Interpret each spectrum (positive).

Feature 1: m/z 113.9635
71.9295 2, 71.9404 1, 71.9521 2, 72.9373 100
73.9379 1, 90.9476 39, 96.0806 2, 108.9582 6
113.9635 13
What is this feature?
Reads as iron adduct ion (FeC2H4NO+). (p = 0.97). RT 3.4 min.

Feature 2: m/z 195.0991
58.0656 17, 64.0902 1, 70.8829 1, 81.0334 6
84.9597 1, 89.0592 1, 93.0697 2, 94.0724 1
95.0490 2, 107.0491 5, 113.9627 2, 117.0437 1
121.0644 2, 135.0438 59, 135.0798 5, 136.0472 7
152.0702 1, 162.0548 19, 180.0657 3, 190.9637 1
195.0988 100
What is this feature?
Tentative composition C9H16NaO3+. This ion alone may not settle the call. RT 3.2 min.

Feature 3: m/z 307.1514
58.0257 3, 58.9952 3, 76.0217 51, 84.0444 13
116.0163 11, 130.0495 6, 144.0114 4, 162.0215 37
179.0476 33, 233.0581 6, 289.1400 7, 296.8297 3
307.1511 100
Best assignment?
The ion is C15H24NaO5+. This scan alone may not settle the call. Some main peaks are unassigned, so the spectrum may be mixed. RT 3.3 min.

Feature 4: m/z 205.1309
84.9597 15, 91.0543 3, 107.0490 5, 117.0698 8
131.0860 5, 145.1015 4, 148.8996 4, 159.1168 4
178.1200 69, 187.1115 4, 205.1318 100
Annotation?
Tentative composition C10H18N2NaO+. (p = 0.73). RT 3.4 min.
Assigned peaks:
- 91.0543 C7H7+
- 107.0490 C7H7O+ loss of C3H11N2Na
- 117.0698 C9H9+ loss of CH9N2NaO
- 131.0860 C10H11+ loss of H7N2NaO
- 178.1200 C9H17NNaO+ loss of HCN
- 205.1318 C10H18N2NaO+ (precursor)

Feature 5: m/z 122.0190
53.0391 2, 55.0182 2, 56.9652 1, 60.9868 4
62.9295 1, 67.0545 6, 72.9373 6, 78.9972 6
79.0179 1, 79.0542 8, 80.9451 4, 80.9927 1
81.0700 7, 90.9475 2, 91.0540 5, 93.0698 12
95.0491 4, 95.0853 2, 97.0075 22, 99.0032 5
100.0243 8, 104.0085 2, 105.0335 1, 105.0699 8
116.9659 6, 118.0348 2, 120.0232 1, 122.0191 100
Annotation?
No annotation. RT 3.6 min.

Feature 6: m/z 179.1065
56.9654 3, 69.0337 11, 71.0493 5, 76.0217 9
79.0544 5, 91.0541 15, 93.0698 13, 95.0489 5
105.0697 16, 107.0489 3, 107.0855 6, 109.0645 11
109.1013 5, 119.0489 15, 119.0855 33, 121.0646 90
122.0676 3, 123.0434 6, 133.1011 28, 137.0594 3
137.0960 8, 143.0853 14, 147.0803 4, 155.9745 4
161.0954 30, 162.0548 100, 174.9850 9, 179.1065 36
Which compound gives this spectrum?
The ion is C11H15O2+. (p = 1.00). RT 3.5 min.
Assigned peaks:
- 69.0337 C4H5O+
- 71.0493 C4H7O+
- 79.0544 C6H7+
- 91.0541 C7H7+ loss of C4H8O2
- 93.0698 C7H9+ loss of C4H6O2
- 95.0489 C6H7O+ loss of C5H8O
- 105.0697 C8H9+ loss of C3H6O2
- 107.0855 C8H11+ loss of C3H4O2
- 109.0645 C7H9O+ loss of C4H6O
- 109.1013 C8H13+ loss of C3H2O2
- 119.0489 C8H7O+ loss of C3H8O
- 119.0855 C9H11+ loss of C2H4O2
- 121.0646 C8H9O+ loss of C3H6O
- 123.0434 C7H7O2+ loss of C4H8
- 133.1011 C10H13+ loss of CH2O2
- 137.0960 C9H13O+ loss of C2H2O
- 143.0853 C11H11+ loss of 2 H2O
- 161.0954 C11H13O+ loss of H2O
- 179.1065 C11H15O2+ (precursor)

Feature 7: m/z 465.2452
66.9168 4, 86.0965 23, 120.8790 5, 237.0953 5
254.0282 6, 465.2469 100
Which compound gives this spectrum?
Tentative composition C27H31F2N4O+. (p = 0.51). RT 3.6 min.
Assigned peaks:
- 86.0965 C5H12N+
- 237.0953 C11H11F2N4+
- 465.2469 C27H31F2N4O+ (precursor)
Ranked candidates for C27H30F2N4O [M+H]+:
- 11% CCN(CCOc1c2[nH]c3ccc(F)cc3c2cc2c1[nH]c1ccc(F)cc12)CC(C)N(C)C
- 89% other

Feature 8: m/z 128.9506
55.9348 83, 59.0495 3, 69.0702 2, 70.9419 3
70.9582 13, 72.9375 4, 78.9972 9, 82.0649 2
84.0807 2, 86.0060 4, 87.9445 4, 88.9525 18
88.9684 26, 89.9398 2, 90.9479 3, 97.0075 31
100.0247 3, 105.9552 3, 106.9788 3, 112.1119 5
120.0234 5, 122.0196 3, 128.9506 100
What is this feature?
Reads as inorganic or metal-containing ion. (p = 0.80). RT 3.2 min.

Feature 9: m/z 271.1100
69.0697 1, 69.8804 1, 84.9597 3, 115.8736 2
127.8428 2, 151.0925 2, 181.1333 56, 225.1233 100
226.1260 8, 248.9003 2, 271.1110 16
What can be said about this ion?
Ranked ion formulas (unconfirmed): C12H19N2O3S+ (score 0.30, explains 62%). RT 3.6 min.

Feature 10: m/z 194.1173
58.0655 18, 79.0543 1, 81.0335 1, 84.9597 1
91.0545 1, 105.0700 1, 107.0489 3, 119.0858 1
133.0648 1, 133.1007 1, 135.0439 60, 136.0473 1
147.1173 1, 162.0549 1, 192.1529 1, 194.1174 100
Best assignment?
[M]+ of C11H16NO2; best candidate, uncertain: (4-carboxyphenyl)methyl-trimethylazanium, C[N+](C)(C)Cc1ccc(C(=O)O)cc1. (p = 0.58). RT 3.2 min.
Assigned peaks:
- 58.0655 C3H8N+
- 107.0489 C7H7O+ loss of C4H9NO
- 135.0439 C8H7O2+ loss of C3H9N
- 194.1174 C11H16NO2+ (precursor)
Ranked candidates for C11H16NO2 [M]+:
- 58% (4-carboxyphenyl)methyl-trimethylazanium, C[N+](C)(C)Cc1ccc(C(=O)O)cc1
- 6% (3-carboxyphenyl)methyl-trimethylazanium, C[N+](C)(C)Cc1cccc(C(=O)O)c1
- 36% other

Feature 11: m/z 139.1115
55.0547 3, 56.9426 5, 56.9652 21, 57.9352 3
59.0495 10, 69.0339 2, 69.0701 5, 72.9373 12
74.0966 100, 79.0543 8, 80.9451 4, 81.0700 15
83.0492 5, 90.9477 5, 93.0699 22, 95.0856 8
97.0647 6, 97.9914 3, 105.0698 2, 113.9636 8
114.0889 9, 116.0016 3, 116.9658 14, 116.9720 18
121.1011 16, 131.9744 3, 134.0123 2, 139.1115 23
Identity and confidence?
Tentative composition C9H15O+. Some main peaks are unassigned, so the spectrum may be mixed. RT 3.3 min.

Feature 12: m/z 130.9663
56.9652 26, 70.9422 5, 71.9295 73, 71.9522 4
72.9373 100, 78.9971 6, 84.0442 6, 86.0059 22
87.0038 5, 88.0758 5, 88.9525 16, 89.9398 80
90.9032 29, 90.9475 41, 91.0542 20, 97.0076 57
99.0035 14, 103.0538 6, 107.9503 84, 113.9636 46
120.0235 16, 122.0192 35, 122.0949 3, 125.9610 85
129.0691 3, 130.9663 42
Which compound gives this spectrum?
Reads as iron adduct ion (FeC2H5NO2+). (p = 0.97). RT 3.1 min.

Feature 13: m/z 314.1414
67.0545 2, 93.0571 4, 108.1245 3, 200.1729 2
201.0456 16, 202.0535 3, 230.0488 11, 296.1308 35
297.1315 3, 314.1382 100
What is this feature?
Ranked ion formulas (unconfirmed): C15H24NO4S+ (score 0.55, explains 79%). Top candidate: [M+H]+ of C15H23NO4S. If C15H24NO4S+: assigned ions: 296.1308 C15H22NO3S+, 230.0488 C9H12NO4S+, 202.0535 C8H12NO3S+, 67.0545 C5H7+. Precursor loses H2O to 296.1308. RT 3.2 min.

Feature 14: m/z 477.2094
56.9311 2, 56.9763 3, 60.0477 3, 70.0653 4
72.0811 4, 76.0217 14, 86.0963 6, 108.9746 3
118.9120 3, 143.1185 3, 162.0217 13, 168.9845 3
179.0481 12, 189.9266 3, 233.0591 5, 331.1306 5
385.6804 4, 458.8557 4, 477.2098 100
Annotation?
Low-mass fragments fit 86.0963 C5H12N+, 72.0811 C4H10N+, 70.0653 C4H8N+. Often a marker: 86.0963 (leucine or isoleucine immonium), 70.0653 (proline immonium); isomers are possible. RT 3.2 min.

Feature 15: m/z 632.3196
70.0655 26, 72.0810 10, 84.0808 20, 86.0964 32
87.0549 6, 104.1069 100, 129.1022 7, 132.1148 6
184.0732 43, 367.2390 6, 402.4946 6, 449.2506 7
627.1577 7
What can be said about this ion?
Low-mass fragments fit 129.1022 C6H13N2O+, 104.1069 C5H14NO+, 87.0549 C3H7N2O+, 86.0964 C5H12N+, 84.0808 C5H10N+, 72.0810 C4H10N+, 70.0655 C4H8N+. Often a marker: 104.1069 (choline), 84.0808 (lysine or pipecolate immonium), 70.0655 (proline immonium); isomers are possible. RT 3.6 min.

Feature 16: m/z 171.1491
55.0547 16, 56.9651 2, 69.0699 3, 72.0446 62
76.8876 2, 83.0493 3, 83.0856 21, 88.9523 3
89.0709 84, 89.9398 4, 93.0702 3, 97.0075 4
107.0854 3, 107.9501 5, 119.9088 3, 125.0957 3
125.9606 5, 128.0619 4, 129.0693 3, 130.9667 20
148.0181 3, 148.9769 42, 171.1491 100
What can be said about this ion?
Ion C9H19N2O+, likely [M+H]+ of C9H18N2O; structure open. (p = 0.88). RT 3.1 min.
Assigned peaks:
- 55.0547 C4H7+
- 72.0446 C3H6NO+ loss of C6H13N
- 83.0856 C6H11+ loss of C3H8N2O
- 89.0709 C3H9N2O+ loss of C6H10
- 171.1491 C9H19N2O+ (precursor)
Ranked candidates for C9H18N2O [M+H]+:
- 49% 3-Cyclohexyl-1,1-dimethylurea, CN(C)C(=O)NC1CCCCC1
- 51% other

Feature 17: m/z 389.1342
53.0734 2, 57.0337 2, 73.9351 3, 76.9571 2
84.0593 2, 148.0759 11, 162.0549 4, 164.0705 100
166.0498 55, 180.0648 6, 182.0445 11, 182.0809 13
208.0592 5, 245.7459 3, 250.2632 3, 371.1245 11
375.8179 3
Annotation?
Ranked ion formulas (unconfirmed): C19H21N2O7+ (score 0.73, explains 73%). Top candidate: [M+H]+ of C19H20N2O7. If C19H21N2O7+: fragment formulas: 371.1245 C19H19N2O6+, 208.0592 C10H10NO4+, 182.0809 C9H12NO3+, 182.0445 C8H8NO4+, 180.0648 C9H10NO3+, 166.0498 C8H8NO3+, 164.0705 C9H10NO2+, 162.0549 C9H8NO2+, 148.0759 C9H10NO+. Precursor loses H2O to 371.1245. RT 3.2 min.

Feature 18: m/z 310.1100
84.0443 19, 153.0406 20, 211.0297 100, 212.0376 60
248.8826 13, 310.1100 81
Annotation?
Ranked ion formulas (unconfirmed): C15H20NO4S+ (score 0.33, explains 73%). Low-mass fragments fit 84.0443 C4H6NO+. Often a marker: 84.0443 (glutamate or glutamine fragment); isomers are possible. RT 3.3 min.

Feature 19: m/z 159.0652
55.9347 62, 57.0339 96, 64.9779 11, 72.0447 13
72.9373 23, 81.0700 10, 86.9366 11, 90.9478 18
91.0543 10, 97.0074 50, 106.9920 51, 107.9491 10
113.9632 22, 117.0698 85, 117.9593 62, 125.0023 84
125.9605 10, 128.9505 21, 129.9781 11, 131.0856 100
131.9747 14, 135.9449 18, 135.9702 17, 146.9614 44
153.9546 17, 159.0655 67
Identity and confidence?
Tentative composition C7H11O4+. This scan alone may not settle the call. RT 3.6 min.

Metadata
Organism: Mus musculus
Mass spectrometer: Q Exactive
Preparation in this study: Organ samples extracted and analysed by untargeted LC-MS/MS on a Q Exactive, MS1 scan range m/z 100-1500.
This injection: material: blood; sex: female
Data set: ABX 3D Mouse Plates 22-28
MassIVE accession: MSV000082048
